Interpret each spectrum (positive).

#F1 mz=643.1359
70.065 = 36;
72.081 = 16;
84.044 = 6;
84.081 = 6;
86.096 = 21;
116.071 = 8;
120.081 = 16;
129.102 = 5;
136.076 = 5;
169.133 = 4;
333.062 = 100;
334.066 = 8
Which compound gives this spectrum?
[2M+Na]+ of C12H14N4O4S, probably Sulfadimethoxine, COc1cc(NS(=O)(=O)c2ccc(N)cc2)nc(OC)n1. Likely class: Benzene and substituted derivatives. Another ion of the same compound would help confirm this. Elutes at 4.9 min.

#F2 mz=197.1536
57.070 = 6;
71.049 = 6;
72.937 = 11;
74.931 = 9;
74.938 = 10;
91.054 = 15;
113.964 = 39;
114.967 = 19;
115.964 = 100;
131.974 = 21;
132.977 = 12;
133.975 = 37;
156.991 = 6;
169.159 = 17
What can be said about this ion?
Assigned ions: 169.159 C11H21O+, 91.054 C7H7+, 71.049 C4H7O+. Ion formula probably C12H21O2+. Some main peaks are unassigned, so the spectrum may be mixed. Elutes at 6.3 min.

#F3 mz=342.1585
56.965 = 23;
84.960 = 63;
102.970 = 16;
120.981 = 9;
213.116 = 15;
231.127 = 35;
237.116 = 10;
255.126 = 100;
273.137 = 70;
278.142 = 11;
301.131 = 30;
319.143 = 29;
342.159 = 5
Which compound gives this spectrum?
Reads as calcium adduct ion (CaC15H28NO5+). Elutes at 6.5 min.

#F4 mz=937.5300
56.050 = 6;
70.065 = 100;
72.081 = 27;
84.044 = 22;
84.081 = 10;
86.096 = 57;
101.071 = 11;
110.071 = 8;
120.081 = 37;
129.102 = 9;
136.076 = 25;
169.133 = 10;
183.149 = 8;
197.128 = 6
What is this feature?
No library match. No confident formula. By mass alone: 136.076 C8H10NO+, 120.081 C8H10N+, 101.071 C4H9N2O+, 86.096 C5H12N+, 84.081 C5H10N+, 84.044 C4H6NO+, 72.081 C4H10N+, 70.065 C4H8N+. Elutes at 5.1 min.

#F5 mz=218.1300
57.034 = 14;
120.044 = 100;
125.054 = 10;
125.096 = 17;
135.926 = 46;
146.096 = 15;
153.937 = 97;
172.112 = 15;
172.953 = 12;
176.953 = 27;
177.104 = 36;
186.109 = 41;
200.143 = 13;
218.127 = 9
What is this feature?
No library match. No confident formula. By mass alone: 172.112 C12H14N+, 146.096 C10H12N+, 125.096 C8H13O+, 57.034 C3H5O+. Elutes at 6.6 min.

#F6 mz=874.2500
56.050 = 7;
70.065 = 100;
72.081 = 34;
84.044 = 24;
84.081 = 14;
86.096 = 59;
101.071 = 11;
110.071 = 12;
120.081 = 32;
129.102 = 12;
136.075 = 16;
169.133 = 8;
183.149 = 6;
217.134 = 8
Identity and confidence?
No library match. No confident formula. By mass alone: 129.102 C6H13N2O+, 120.081 C8H10N+, 110.071 C5H8N3+, 86.096 C5H12N+, 84.081 C5H10N+, 84.044 C4H6NO+, 72.081 C4H10N+, 70.065 C4H8N+. Elutes at 5.5 min.

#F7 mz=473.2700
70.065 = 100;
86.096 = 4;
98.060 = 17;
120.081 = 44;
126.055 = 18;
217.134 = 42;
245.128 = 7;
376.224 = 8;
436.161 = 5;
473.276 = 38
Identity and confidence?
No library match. No confident formula. By mass alone: 126.055 C6H8NO2+, 120.081 C8H10N+, 70.065 C4H8N+. Elutes at 5.0 min.

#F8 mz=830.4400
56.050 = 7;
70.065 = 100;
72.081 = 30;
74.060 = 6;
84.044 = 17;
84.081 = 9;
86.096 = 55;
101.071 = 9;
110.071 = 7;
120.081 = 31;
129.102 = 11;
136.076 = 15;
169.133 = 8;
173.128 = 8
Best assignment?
Main product ions: 120.081 C8H10N+, 86.096 C5H12N+, 70.065 C4H8N+. Ion formula probably C39H60N9O11+. Elutes at 5.4 min.

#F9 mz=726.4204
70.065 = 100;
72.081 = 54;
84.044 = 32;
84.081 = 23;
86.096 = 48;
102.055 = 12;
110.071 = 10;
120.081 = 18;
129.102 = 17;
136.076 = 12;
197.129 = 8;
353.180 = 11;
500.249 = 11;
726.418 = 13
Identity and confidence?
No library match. No confident formula. By mass alone: 136.076 C8H10NO+, 120.081 C8H10N+, 102.055 C4H8NO2+, 86.096 C5H12N+, 84.081 C5H10N+, 84.044 C4H6NO+, 72.081 C4H10N+, 70.065 C4H8N+. Elutes at 4.8 min.

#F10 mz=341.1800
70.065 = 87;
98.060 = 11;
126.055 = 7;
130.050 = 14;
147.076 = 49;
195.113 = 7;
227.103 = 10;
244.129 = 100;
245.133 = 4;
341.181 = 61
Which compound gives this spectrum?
Main product ions: 244.129 C10H18N3O4+, 227.103 C10H15N2O4+, 147.076 C5H11N2O3+, 130.050 C5H8NO3+, 98.060 C5H8NO+, 70.065 C4H8N+. [M+H]+ of C15H24N4O5; probably Pro-Pro-Gln, NC(=O)CCC(NC(=O)C1CCCN1C(=O)C1CCCN1)C(=O)O or a near isomer. Likely class: Polypeptides. Elutes at 5.0 min.
Candidates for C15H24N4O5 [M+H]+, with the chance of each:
- Pro-Pro-Gln, NC(=O)CCC(NC(=O)C1CCCN1C(=O)C1CCCN1)C(=O)O, p=74%
- not listed, p=26%

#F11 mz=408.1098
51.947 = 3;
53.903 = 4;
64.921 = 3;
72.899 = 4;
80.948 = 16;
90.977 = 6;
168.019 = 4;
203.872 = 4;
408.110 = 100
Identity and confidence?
The ion is C18H19N5NaO3S+. Another ion of the same compound would help confirm this. Elutes at 6.2 min.

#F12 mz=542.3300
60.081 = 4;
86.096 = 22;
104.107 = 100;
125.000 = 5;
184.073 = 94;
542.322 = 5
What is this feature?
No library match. Candidate ion formulas, none certain: C26H49NNaO9+ (89% of fragment height); C32H48NO4S+ (83% of fragment height). By mass alone: 104.107 C5H14NO+, 86.096 C5H12N+. Elutes at 6.6 min.

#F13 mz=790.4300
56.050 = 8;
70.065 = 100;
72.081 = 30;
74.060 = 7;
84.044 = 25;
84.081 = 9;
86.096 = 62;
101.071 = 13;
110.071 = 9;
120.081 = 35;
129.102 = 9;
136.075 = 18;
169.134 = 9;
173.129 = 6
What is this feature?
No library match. No confident formula. By mass alone: 129.102 C6H13N2O+, 120.081 C8H10N+, 110.071 C5H8N3+, 101.071 C4H9N2O+, 86.096 C5H12N+, 84.044 C4H6NO+, 72.081 C4H10N+, 70.065 C4H8N+. Elutes at 5.3 min.

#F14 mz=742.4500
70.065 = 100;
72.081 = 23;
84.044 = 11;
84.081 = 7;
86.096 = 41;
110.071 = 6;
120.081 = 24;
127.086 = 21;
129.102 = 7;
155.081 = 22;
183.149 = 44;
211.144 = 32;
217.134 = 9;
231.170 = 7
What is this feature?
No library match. No confident formula. By mass alone: 155.081 C7H11N2O2+, 127.086 C6H11N2O+, 120.081 C8H10N+, 86.096 C5H12N+, 84.081 C5H10N+, 84.044 C4H6NO+, 72.081 C4H10N+, 70.065 C4H8N+. Elutes at 5.2 min.

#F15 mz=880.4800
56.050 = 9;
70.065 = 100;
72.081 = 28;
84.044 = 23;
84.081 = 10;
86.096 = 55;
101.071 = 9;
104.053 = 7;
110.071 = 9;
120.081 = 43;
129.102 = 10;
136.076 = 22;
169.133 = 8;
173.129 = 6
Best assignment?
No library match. No confident formula. By mass alone: 136.076 C8H10NO+, 129.102 C6H13N2O+, 120.081 C8H10N+, 86.096 C5H12N+, 84.081 C5H10N+, 84.044 C4H6NO+, 72.081 C4H10N+, 70.065 C4H8N+. Elutes at 5.2 min.

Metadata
Species: Escherichia coli
Instrument: Q Exactive
Preparation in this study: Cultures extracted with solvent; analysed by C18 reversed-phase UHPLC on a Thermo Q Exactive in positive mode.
Method: C18 RP-UHPLC positive, Q Exactive
Data set: cheese cultures - Jan 2018
MassIVE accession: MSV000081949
